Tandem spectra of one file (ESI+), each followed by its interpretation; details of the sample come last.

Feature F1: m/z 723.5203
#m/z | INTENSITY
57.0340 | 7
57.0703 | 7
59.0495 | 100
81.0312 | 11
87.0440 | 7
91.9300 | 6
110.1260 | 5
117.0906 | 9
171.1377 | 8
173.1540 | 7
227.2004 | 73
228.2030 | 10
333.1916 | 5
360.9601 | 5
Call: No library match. Tentative formulas, best first: C45H71O7+ (65% of fragment height). Fragments with one fitting formula: 173.1540 C10H21O2+, 171.1377 C10H19O2+, 87.0440 C4H7O2+, 59.0495 C3H7O+, 57.0703 C4H9+, 57.0340 C3H5O+. Eluted at 9.3 min.

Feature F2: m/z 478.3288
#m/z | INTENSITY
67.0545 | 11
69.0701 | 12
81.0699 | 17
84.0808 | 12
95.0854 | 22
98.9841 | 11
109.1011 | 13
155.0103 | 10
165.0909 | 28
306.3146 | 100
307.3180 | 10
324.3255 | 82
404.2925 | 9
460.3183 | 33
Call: Likely the lipid LPE O-19:2 (C24H48NO6P, [M+H]+). Estimated probability 0.89. Eluted at 6.8 min.
Peak assignments: 460.3183 C24H47NO5P+ loss of H2O | 404.2925 C21H43NO4P+ loss of C3H6O2 | 324.3255 C21H42NO+ loss of C3H7O5P | 306.3146 C21H40N+ loss of C3H9O6P | 165.0909 C10H13O2+ | 155.0103 C3H8O5P+ | 109.1011 C8H13+ | 98.9841 H4O4P+ | 95.0854 C7H11+ | 84.0808 C5H10N+ | 81.0699 C6H9+ | 69.0701 C5H9+ | 67.0545 C5H7+

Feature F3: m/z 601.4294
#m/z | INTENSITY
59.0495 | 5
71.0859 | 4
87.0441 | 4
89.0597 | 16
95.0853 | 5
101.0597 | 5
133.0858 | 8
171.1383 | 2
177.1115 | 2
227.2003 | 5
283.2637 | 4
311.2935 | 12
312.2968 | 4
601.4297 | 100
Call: Tentative composition C31H62NaO9+. This ion alone may not settle the call. Estimated probability 0.57. Eluted at 8.2 min.
Peak assignments: 601.4297 C31H62NaO9+ (precursor) | 311.2935 C20H39O2+ | 283.2637 C18H35O2+ | 227.2003 C14H27O2+ | 171.1383 C10H19O2+ | 101.0597 C5H9O2+ | 95.0853 C7H11+ | 87.0441 C4H7O2+ | 71.0859 C5H11+ | 59.0495 C3H7O+

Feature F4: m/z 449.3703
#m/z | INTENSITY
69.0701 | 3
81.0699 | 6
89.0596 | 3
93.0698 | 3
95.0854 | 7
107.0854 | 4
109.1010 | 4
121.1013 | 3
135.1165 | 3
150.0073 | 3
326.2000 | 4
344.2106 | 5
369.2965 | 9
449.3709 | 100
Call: Ion C25H50N2NaO3+, likely [M+Na]+ of C25H50N2O3; structure open. This ion alone may not settle the call. Estimated probability 0.82. Eluted at 6.3 min.
Peak assignments: 449.3709 C25H50N2NaO3+ (precursor) | 135.1165 C10H15+ | 121.1013 C9H13+ | 109.1010 C8H13+ | 107.0854 C8H11+ | 95.0854 C7H11+ | 93.0698 C7H9+ | 81.0699 C6H9+ | 69.0701 C5H9+

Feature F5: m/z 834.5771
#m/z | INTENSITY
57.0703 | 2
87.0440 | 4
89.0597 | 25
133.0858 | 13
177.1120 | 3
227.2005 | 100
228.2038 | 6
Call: Likely CCCCCCCCCCCC(=O)OCCOCCOCCOCCOCCOCCOCCOCCOCCOCCOCCOCCOCCOCCO or a close isomer (C40H80O16, [M+NH4]+). Likely class: Fatty Acyls. Estimated probability 0.75. Eluted at 6.5 min.
Peak assignments: 227.2005 C14H27O2+ | 89.0597 C4H9O2+
Structure candidates for C40H80O16 [M+NH4]+, most likely first: CCCCCCCCCCCC(=O)OCCOCCOCCOCCOCCOCCOCCOCCOCCOCCOCCOCCOCCOCCO (75%) | other (25%)

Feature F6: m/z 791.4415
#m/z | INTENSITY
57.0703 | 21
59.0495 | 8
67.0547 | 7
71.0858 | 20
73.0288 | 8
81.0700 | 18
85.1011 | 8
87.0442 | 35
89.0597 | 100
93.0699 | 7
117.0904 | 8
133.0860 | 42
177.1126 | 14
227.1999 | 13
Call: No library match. No confident formula. Fragments with one fitting formula: 93.0699 C7H9+, 89.0597 C4H9O2+, 87.0442 C4H7O2+, 85.1011 C6H13+, 81.0700 C6H9+, 73.0288 C3H5O2+, 71.0858 C5H11+, 67.0547 C5H7+, 59.0495 C3H7O+, 57.0703 C4H9+. Eluted at 8.1 min.

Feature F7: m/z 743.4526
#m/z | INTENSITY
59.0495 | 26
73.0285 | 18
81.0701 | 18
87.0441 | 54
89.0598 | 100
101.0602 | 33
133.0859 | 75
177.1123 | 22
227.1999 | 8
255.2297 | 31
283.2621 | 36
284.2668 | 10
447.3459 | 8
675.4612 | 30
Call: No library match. No confident formula. Fragments with one fitting formula: 101.0602 C5H9O2+, 89.0598 C4H9O2+, 87.0441 C4H7O2+, 81.0701 C6H9+, 73.0285 C3H5O2+, 59.0495 C3H7O+. Eluted at 7.9 min.

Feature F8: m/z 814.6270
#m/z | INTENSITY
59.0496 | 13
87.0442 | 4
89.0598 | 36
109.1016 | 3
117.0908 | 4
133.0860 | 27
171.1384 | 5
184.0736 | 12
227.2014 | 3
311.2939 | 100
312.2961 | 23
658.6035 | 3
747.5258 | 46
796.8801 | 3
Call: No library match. No confident formula. Fragments with one fitting formula: 89.0598 C4H9O2+, 59.0496 C3H7O+. Eluted at 8.5 min.

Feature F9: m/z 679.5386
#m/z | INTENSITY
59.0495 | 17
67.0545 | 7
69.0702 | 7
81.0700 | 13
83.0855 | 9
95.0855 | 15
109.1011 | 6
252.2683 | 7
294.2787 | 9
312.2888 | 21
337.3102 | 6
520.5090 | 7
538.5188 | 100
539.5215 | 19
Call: Likely the lipid PE-Cer 34:0;O3 (C36H75N2O7P, [M+H]+). Estimated probability 0.70. Eluted at 8.9 min.
Peak assignments: 538.5188 C34H68NO3+ loss of C2H8NO4P | 520.5090 C34H66NO2+ loss of C2H10NO5P | 337.3102 C22H41O2+ | 312.2888 C19H38NO2+ | 294.2787 C19H36NO+ | 252.2683 C17H34N+ | 109.1011 C8H13+ | 95.0855 C7H11+ | 83.0855 C6H11+ | 81.0700 C6H9+ | 69.0702 C5H9+ | 67.0545 C5H7+ | 59.0495 C3H7O+

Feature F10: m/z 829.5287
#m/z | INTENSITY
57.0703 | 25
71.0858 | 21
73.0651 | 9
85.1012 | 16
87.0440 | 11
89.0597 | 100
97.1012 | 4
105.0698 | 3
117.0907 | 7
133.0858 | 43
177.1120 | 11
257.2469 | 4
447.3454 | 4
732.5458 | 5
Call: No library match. No confident formula. Fragments with one fitting formula: 117.0907 C6H13O2+, 89.0597 C4H9O2+, 87.0440 C4H7O2+, 85.1012 C6H13+, 73.0651 C4H9O+, 71.0858 C5H11+, 57.0703 C4H9+. Eluted at 6.0 min.

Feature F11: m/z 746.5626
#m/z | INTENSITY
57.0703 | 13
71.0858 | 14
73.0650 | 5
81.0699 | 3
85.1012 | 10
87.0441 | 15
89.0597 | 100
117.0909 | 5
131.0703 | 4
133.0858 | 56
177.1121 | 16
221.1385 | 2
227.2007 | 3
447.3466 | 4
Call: Ion C37H80NO13+, likely [M+NH4]+ of C37H76O13; structure open. Likely class: Organooxygen compounds. Estimated probability 0.85. Eluted at 7.1 min.
Peak assignments: 177.1121 C8H17O4+ | 131.0703 C6H11O3+ | 117.0909 C6H13O2+ | 89.0597 C4H9O2+ | 87.0441 C4H7O2+ | 85.1012 C6H13+ | 73.0650 C4H9O+ | 71.0858 C5H11+ | 57.0703 C4H9+
Structure candidates for C37H76O13 [M+NH4]+, most likely first: CCCCCCCCCCCCCOCCOCCOCCOCCOCCOCCOCCOCCOCCOCCOCCOCCO (46%) | CC(C)CCCCCCCCCCOCCOCCOCCOCCOCCOCCOCCOCCOCCOCCOCCOCCO (4%) | other (50%)

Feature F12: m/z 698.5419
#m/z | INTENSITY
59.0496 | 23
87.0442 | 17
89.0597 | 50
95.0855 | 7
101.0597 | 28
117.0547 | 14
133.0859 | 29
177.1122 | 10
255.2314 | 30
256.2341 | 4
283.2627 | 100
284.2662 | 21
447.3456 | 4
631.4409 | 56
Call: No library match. No confident formula. Fragments with one fitting formula: 117.0547 C5H9O3+, 101.0597 C5H9O2+, 95.0855 C7H11+, 89.0597 C4H9O2+, 87.0442 C4H7O2+, 59.0496 C3H7O+. Eluted at 7.9 min.

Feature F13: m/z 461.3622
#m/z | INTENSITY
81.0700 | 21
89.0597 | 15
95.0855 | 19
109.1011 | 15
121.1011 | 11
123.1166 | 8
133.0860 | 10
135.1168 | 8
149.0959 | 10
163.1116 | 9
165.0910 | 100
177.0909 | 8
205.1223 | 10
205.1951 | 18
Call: [M+H]+ of C29H48O4; a weak lead is 13'-carboxy-alpha-tocopherol, Cc1c(C)c2c(c(C)c1O)CCC(C)(CCCC(C)CCCC(C)CCCC(C)C(=O)O)O2 or something close to it. Likely class: Prenol lipids. Estimated probability 0.51. Eluted at 7.0 min.
Peak assignments: 205.1951 C15H25+ | 205.1223 C13H17O2+ | 177.0909 C11H13O2+ | 165.0910 C10H13O2+ | 163.1116 C11H15O+ | 149.0959 C10H13O+ | 135.1168 C10H15+ | 123.1166 C9H15+ | 121.1011 C9H13+ | 109.1011 C8H13+ | 95.0855 C7H11+ | 81.0700 C6H9+
Structure candidates for C29H48O4 [M+H]+, most likely first: 13'-carboxy-alpha-tocopherol, Cc1c(C)c2c(c(C)c1O)CCC(C)(CCCC(C)CCCC(C)CCCC(C)C(=O)O)O2 (39%) | other (61%)

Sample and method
Sample origin: Homo sapiens
Instrument: Q Exactive
Study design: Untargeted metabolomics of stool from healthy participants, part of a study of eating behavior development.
Run details: material: stool; method: C18 RP-UHPLC, Q Exactive, positive mode; extract: ethanol-water (9:1); clinical group: healthy
Title: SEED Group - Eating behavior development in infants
Tags: Metabolomics
Repository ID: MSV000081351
